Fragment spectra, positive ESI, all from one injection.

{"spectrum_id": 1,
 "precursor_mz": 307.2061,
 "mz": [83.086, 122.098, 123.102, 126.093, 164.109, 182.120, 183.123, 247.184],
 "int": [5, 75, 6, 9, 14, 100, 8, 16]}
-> Losses from the precursor: C2H4O2 to 247.184. Small ions: 122.098 C8H12N+. RT = 4.3 min

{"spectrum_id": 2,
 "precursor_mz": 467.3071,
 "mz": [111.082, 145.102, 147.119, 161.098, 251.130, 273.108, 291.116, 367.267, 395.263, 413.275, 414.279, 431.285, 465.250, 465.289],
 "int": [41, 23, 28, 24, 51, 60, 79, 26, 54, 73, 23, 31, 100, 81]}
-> Losses from the precursor: 2 H2O to 431.285, 3 H2O to 413.275. Small ions: 111.082 C7H11O+. RT = 4.4 min

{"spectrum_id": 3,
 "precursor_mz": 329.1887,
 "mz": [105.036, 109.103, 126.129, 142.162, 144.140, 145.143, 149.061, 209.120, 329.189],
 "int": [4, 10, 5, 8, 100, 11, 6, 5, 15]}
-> Small ions: 144.140 C8H18NO+, 109.103 C8H13+. Formula candidates: C16H29N2O3S+ (70% of fragment height). RT = 4.4 min

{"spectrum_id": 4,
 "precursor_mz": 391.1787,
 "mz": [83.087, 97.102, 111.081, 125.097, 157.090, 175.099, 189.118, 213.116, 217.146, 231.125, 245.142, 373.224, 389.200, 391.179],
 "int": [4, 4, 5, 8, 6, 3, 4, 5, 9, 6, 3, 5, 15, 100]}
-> Small ions: 97.102 C7H13+, 83.087 C6H11+. RT = 4.4 min

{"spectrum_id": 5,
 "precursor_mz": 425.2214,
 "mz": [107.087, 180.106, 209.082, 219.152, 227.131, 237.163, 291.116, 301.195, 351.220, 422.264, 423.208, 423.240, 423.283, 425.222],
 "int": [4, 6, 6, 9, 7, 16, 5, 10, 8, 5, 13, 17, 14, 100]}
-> Losses from the precursor: C2H2O3 to 351.220. Small ions: 107.087 C8H11+. RT = 4.4 min

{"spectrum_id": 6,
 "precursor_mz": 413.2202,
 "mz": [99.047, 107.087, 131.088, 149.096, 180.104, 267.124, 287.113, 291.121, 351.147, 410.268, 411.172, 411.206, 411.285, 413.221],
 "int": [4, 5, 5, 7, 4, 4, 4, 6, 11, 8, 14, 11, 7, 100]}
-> Small ions: 107.087 C8H11+. RT = 4.4 min

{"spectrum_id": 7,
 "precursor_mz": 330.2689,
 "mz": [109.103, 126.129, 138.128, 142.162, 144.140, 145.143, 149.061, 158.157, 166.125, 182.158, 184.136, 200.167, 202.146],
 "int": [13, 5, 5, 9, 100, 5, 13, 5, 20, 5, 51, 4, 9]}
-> Small ions: 144.140 C8H18NO+, 109.103 C8H13+. RT = 4.4 min

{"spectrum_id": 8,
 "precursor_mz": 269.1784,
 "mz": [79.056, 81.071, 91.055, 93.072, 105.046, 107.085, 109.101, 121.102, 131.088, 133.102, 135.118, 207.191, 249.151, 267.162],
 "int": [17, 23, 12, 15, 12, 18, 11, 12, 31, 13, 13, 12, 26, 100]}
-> Tentative composition C15H25O4+. RT = 4.5 min

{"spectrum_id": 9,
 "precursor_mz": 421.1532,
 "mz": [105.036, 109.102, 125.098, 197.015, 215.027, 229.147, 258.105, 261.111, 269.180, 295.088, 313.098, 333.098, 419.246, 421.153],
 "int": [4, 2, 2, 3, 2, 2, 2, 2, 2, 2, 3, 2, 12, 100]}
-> Small ions: 109.102 C8H13+. RT = 4.5 min

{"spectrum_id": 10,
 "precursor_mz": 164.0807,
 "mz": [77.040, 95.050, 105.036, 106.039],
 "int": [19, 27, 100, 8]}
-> Tentative composition C10H11O2+. What was isolated is the M+1 isotope of that ion. RT = 4.5 min

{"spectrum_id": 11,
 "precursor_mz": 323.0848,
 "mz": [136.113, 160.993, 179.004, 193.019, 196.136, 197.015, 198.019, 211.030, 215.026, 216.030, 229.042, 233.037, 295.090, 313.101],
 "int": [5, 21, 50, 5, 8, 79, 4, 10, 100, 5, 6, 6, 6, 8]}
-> Formula candidates: C18H15N2O2S+ (88% of fragment height); C12H16N2NaO7+ (86% of fragment height). If right, neutral C18H14N2O2S, [M+H]+. RT = 4.5 min

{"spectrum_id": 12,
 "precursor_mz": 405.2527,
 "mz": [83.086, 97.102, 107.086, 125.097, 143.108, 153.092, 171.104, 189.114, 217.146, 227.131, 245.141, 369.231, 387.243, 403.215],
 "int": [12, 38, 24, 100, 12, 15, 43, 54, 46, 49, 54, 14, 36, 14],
 "annotation": ["C6H11+", "C7H13+", "C8H11+", "C8H13O+", "C8H15O2+", "C9H13O2+", "C9H15O3+", "C9H17O4+", "C11H21O4+", "", "C12H21O5+", "C20H33O6+ (loss of 2 H2O)", "C20H35O7+ (loss of H2O)", ""]}
-> Tentative composition C20H37O8+. RT = 4.7 min

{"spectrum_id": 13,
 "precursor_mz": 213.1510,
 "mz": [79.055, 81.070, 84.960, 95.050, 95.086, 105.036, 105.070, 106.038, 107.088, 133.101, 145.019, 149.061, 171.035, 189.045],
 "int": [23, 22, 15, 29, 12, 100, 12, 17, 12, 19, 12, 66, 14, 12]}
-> Tentative composition C12H21O3+. This ion alone may not settle the call. Much of the strong signal is not assigned to this ion. RT = 4.7 min

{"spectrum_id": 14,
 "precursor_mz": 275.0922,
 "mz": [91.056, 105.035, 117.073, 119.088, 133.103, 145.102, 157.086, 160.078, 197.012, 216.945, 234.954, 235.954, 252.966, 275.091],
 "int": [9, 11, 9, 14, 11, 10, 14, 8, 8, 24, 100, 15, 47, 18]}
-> No annotation. RT = 4.7 min

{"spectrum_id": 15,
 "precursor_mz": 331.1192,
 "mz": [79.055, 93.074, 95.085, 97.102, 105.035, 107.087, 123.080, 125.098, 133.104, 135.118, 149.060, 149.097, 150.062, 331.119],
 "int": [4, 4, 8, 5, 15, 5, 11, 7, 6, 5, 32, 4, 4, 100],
 "annotation": ["C6H7+", "", "C7H11+", "C7H13+", "C7H5O+", "C8H11+", "C8H11O+", "C8H13O+", "", "C10H15+", "C9H9O2+", "C10H13O+", "", "C18H19O6+ precursor"]}
-> Tentative composition C18H19O6+. A better scan would help confirm this. RT = 4.7 min

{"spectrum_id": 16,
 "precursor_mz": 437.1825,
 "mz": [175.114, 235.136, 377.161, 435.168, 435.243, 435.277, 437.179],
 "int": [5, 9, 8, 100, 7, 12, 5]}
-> Tentative composition C20H30NaO9+. A better scan would help confirm this. Much of the strong signal is not assigned to this ion. RT = 4.7 min

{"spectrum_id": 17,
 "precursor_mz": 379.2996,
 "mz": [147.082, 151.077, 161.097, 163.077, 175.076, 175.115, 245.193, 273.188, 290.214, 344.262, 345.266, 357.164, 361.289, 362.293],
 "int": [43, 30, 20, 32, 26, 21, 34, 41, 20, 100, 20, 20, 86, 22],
 "annotation": ["C10H11O+", "C9H11O2+", "C11H13O+", "C10H11O2+", "C11H11O2+", "", "C17H25O+", "", "C18H28NO2+ (loss of C4H11NO)", "C22H34NO2+ (loss of H2O + NH3)", "", "", "C22H37N2O2+ (loss of H2O)", ""]}
-> Tentative composition C22H39N2O3+. RT = 4.8 min

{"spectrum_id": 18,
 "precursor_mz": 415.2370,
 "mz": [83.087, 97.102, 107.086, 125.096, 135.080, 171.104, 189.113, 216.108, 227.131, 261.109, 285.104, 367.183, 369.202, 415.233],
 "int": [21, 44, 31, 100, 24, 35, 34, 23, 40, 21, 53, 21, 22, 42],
 "annotation": ["C6H11+", "C7H13+", "C8H11+", "C8H13O+", "C9H11O+", "C9H15O3+", "C9H17O4+", "", "C12H19O4+", "", "", "", "", "C21H35O8+ precursor"]}
-> Tentative composition C21H35O8+. A better scan would help confirm this. RT = 4.9 min

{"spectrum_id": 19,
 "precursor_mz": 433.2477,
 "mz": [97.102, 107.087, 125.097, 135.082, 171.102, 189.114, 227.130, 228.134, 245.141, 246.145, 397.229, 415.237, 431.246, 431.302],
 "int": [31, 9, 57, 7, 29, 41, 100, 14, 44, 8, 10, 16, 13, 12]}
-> Reads as magnesium adduct ion (MgC18H39N3O5S+). RT = 4.9 min

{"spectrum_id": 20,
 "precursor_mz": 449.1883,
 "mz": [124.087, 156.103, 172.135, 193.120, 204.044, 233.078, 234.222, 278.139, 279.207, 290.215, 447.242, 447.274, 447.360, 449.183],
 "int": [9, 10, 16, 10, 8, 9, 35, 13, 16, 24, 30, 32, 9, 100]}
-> No confident match or formula. RT = 5.0 min

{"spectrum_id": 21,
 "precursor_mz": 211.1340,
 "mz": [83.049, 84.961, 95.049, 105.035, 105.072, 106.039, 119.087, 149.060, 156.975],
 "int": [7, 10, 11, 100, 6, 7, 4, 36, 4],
 "annotation": ["C5H7O+", "", "C6H7O+", "C7H5O+", "", "", "C9H11+ (loss of C3H8O3)", "C9H9O2+ (loss of C3H10O)", ""]}
-> Ion C12H19O3+, likely [M+H]+ of C12H18O3; structure open. A better scan would help confirm this. RT = 5.0 min

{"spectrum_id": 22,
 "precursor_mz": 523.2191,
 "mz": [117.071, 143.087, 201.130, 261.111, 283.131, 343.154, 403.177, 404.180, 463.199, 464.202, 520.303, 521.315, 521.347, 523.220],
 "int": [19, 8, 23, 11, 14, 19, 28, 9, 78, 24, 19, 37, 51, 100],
 "annotation": ["C9H9+", "C11H11+", "C14H17O+", "", "", "C18H24NaO5+", "", "", "", "", "", "", "", "C24H36NaO11+ precursor"]}
-> Ion C24H36NaO11+, likely [M+Na]+ of C24H36O11; structure open. RT = 5.0 min

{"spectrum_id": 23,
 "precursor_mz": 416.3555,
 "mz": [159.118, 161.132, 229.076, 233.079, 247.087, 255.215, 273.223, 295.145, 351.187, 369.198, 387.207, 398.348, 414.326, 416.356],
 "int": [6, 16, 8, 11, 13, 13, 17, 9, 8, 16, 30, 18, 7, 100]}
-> Tentative composition C27H46NO2+. RT = 5.0 min

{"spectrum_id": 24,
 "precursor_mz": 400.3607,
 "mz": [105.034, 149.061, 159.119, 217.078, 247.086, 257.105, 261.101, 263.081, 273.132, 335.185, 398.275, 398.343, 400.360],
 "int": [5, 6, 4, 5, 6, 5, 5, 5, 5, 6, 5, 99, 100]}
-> Formula candidates: C27H46NO+ (36% of fragment height); C24H50NOS+ (44% of fragment height). RT = 5.0 min

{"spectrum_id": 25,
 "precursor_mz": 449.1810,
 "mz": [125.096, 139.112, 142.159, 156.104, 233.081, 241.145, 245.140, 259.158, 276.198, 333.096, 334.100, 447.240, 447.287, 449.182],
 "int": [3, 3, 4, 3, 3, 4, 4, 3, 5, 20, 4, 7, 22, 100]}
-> Small ions: 156.104 C8H14NO2+, 142.159 C9H20N+. RT = 5.0 min

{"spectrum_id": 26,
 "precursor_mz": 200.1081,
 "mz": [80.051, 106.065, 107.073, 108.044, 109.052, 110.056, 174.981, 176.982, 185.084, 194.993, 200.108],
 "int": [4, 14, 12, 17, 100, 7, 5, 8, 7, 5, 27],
 "annotation": ["C5H6N+", "C7H8N+ (loss of C6H6O)", "", "C6H6NO+ (loss of C7H8)", "", "", "", "", "", "", "C13H14NO+ precursor"]}
-> [M+H]+ of C13H13NO; a weak lead is 3-(4-methylanilino)phenol, Cc1ccc(Nc2cccc(O)c2)cc1 or something close to it. Class: Benzene and substituted derivatives. RT = 5.1 min

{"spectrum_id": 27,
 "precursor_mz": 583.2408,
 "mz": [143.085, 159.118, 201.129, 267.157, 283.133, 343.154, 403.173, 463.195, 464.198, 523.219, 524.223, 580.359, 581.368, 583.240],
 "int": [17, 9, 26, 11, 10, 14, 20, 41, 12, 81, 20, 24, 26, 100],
 "annotation": ["C11H11+", "C12H15+", "C14H17O+", "", "", "C18H24NaO5+", "C20H28NaO7+", "", "", "", "", "", "", "C26H40NaO13+ precursor"]}
-> Tentative composition C26H40NaO13+. RT = 5.1 min

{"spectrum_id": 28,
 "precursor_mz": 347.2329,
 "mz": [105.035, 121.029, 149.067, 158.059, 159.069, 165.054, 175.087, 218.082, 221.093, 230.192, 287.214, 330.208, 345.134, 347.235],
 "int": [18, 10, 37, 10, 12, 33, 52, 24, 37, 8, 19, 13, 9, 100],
 "annotation": ["C7H5O+", "C7H5O2+", "", "C10H8NO+", "", "C9H9O3+", "C10H11N2O+", "C12H12NO3+", "C11H13N2O3+", "C16H24N+", "C18H27N2O+ (loss of C2H4O2)", "C20H28NO3+ (loss of NH3)", "", "C20H31N2O3+ precursor"]}
-> Tentative composition C20H31N2O3+. RT = 5.2 min

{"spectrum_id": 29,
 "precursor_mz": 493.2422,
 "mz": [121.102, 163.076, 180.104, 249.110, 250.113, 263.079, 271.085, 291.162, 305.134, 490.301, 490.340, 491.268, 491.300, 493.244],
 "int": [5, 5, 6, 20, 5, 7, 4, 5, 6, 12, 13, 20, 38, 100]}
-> Tentative composition C24H38NaO9+. A better scan would help confirm this. RT = 5.2 min

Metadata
Organism or sample type: Homo sapiens
Instrument: impact
Study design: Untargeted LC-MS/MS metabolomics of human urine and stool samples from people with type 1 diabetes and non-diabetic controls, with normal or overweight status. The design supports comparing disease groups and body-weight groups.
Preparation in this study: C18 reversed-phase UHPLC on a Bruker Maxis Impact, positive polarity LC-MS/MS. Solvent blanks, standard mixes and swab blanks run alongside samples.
This injection: method: C18 RP-UHPLC, positive mode, Bruker Maxis Impact; material: Urine
Dataset: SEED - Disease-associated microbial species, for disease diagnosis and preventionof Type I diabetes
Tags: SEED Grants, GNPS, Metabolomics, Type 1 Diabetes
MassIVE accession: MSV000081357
